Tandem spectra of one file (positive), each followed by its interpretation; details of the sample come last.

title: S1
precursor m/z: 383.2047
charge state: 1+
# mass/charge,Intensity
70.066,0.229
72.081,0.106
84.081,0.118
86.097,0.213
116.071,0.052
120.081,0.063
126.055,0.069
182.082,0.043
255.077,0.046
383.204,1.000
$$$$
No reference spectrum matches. No formula scored well. Small ions: 116.071 C5H10NO2+, 86.097 C5H12N+, 84.081 C5H10N+, 72.081 C4H10N+, 70.066 C4H8N+. Commonly read as 86.097 (leucine or isoleucine immonium), 84.081 (lysine or pipecolate immonium), 70.066 (proline immonium), though other structures fit. Elutes at 2.9 min.

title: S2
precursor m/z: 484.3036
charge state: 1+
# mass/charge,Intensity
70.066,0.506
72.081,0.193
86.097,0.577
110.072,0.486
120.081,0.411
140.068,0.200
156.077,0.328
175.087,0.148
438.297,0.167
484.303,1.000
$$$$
Tentative composition C24H42N3O7+. A better scan would help confirm this. Estimated probability 0.56. Elutes at 2.9 min.
Peak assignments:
  484.303 C24H42N3O7+ (precursor)
  438.297 C23H40N3O5+ loss of CH2O2
  175.087 C10H11N2O+
  156.077 C6H10N3O2+
  110.072 C5H8N3+
  86.097 C5H12N+
  72.081 C4H10N+
  70.066 C4H8N+

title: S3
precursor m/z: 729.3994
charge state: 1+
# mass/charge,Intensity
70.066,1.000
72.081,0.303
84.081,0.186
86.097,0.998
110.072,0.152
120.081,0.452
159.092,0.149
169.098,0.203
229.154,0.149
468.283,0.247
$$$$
C35H53N8O9+; most likely C35H52N8O9 as [M+H]+. No structure assigned. A better scan would help confirm this. Estimated probability 0.76. Elutes at 2.9 min.
Peak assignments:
  169.098 C8H13N2O2+
  159.092 C10H11N2+
  110.072 C5H8N3+
  86.097 C5H12N+
  84.081 C5H10N+
  72.081 C4H10N+
  70.066 C4H8N+
Structure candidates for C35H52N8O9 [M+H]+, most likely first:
  CC(C)CC(NC(=O)C(C)NC(=O)C1CCCN1C(=O)C1CCCN1C(=O)C(Cc1ccccc1)NC(=O)C(N)CC(N)=O)C(=O)NC(C)C(=O)O (in silico) (13%)
  other (87%)

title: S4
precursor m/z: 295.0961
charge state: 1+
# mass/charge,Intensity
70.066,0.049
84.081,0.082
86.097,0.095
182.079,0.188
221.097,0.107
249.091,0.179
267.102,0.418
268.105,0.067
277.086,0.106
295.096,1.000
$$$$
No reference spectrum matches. Ranked ion formulas (unconfirmed): C13H16ClN4O2+ (score 0.33, explains 85%); C10H19N2O6S+ (score 0.25, explains 81%). Mass differences fit H2O to 277.086, CO to 267.102, CH2O2 to 249.091, C2H2O3 to 221.097. Small ions: 86.097 C5H12N+, 84.081 C5H10N+, 70.066 C4H8N+. Commonly read as 86.097 (leucine or isoleucine immonium), 84.081 (lysine or pipecolate immonium), though other structures fit. Elutes at 2.9 min.

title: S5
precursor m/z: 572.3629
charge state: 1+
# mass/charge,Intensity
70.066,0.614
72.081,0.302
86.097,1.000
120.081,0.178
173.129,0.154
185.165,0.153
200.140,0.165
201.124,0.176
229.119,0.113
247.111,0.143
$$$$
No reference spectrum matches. No formula scored well. Small ions: 86.097 C5H12N+, 72.081 C4H10N+, 70.066 C4H8N+. Commonly read as 86.097 (leucine or isoleucine immonium), 70.066 (proline immonium), though other structures fit. Elutes at 2.9 min.

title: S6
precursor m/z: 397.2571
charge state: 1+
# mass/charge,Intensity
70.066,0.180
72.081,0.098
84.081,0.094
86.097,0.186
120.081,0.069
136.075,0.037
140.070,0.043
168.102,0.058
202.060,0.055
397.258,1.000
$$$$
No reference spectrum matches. No formula scored well. Small ions: 86.097 C5H12N+, 84.081 C5H10N+, 72.081 C4H10N+, 70.066 C4H8N+. Commonly read as 86.097 (leucine or isoleucine immonium), 84.081 (lysine or pipecolate immonium), 70.066 (proline immonium), though other structures fit. Elutes at 2.9 min.

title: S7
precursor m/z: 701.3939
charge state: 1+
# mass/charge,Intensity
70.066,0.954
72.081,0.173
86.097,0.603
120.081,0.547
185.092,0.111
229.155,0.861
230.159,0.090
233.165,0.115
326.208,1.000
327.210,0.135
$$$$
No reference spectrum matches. No formula scored well. Small ions: 86.097 C5H12N+, 72.081 C4H10N+, 70.066 C4H8N+. Commonly read as 86.097 (leucine or isoleucine immonium), 70.066 (proline immonium), though other structures fit. Elutes at 2.9 min.

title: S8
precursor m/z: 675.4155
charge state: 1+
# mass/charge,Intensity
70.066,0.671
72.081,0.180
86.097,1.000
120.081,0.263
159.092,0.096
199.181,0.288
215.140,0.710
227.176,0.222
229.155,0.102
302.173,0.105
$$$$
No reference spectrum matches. No formula scored well. Small ions: 86.097 C5H12N+, 72.081 C4H10N+, 70.066 C4H8N+. Commonly read as 86.097 (leucine or isoleucine immonium), 70.066 (proline immonium), though other structures fit. Elutes at 2.9 min.

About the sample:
Species: Mus musculus
Acquired on: Q Exactive
Preparation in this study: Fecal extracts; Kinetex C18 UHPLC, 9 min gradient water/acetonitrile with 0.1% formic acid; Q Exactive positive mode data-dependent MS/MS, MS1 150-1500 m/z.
Method: C18 UHPLC, Q Exactive, positive mode
Material: feces
Strain: C57BL/6N
Data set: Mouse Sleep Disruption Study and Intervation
